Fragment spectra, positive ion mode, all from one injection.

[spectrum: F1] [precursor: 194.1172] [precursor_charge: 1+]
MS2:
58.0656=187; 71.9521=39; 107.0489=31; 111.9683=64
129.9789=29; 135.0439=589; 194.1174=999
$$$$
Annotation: Tentatively (4-carboxyphenyl)methyl-trimethylazanium, C[N+](C)(C)Cc1ccc(C(=O)O)cc1 or a related isomer (C11H16NO2, [M]+). Confidence 0.52. Retention 9.8 min.
Structure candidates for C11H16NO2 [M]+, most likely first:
  (4-carboxyphenyl)methyl-trimethylazanium, C[N+](C)(C)Cc1ccc(C(=O)O)cc1, p=35%
  (3-carboxyphenyl)methyl-trimethylazanium, C[N+](C)(C)Cc1cccc(C(=O)O)c1, p=6%
  none of these, p=59%
Assigned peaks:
  194.1174 C11H16NO2+ precursor
  135.0439 C8H7O2+ loss of C3H9N
  107.0489 C7H7O+ loss of C4H9NO
  58.0656 C3H8N+ loss of C8H8O2

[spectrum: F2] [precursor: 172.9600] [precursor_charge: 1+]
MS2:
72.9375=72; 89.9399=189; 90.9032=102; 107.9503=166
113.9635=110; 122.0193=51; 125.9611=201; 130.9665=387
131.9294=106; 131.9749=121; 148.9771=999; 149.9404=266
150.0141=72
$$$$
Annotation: Reads as inorganic or metal-containing ion. Confidence 0.80. Retention 9.6 min.

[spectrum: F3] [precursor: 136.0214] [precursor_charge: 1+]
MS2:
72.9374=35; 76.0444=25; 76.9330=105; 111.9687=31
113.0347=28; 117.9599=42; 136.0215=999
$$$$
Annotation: Reads as inorganic or metal-containing ion. Confidence 0.80. Retention 9.6 min.

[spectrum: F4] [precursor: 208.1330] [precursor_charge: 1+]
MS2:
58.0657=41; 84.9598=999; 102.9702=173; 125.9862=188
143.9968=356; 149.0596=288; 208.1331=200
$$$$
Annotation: Tentative composition C12H18NO2+. Some main peaks are unassigned, so the spectrum may be mixed. Retention 9.8 min.

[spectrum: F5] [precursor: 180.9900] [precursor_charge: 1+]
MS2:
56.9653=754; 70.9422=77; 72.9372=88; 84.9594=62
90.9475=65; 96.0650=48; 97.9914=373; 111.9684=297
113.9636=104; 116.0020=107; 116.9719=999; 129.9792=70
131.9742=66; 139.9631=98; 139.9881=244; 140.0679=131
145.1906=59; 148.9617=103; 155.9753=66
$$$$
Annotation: Reads as inorganic or metal-containing ion. Confidence 0.80. Retention 9.8 min.

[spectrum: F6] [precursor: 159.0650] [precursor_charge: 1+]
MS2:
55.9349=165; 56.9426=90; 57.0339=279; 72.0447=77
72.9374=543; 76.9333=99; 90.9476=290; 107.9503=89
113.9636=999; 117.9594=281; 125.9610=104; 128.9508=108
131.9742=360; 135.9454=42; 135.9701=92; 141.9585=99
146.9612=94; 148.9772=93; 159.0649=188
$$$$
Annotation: Tentative composition C7H11O4+. This spectrum alone may not be enough to confirm it. Some main peaks are unassigned, so the spectrum may be mixed. Retention 9.8 min.

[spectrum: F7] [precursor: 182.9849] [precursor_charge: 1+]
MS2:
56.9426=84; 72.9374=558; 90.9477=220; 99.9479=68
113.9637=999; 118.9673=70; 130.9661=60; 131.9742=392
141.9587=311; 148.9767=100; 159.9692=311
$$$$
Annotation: Reads as inorganic or metal-containing ion. Confidence 0.80. Retention 9.6 min.

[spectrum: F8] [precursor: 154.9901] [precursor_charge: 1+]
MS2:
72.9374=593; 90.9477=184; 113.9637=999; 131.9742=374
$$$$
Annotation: Reads as inorganic or metal-containing ion. Confidence 0.80. Retention 9.6 min.

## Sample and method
Mass spectrometer: Q Exactive
Run type: blank
Study: ONR Primary - Rat - fecal
Tags: ONR, Stool, metabolomics, sleep, GNPS
